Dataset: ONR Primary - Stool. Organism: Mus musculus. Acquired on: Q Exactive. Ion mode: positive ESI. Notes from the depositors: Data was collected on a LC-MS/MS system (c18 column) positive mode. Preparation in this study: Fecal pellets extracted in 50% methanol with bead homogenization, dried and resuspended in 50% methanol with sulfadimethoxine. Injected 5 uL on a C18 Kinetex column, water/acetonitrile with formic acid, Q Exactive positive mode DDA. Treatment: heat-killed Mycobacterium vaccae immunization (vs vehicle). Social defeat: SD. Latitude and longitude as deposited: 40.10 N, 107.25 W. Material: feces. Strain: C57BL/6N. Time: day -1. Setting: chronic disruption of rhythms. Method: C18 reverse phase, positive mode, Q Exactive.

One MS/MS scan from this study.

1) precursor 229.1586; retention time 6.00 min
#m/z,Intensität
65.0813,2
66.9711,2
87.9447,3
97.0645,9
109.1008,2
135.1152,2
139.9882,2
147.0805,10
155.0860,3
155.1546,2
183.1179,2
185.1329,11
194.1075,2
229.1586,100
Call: Best ion formula, uncertain: C16H21O+. (p = 0.85).
Fragment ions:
97.0645: C6H9O+
109.1008: C8H13+
147.0805: C10H11O+
155.0860: C12H11+
185.1329: C14H17+
229.1586: precursor
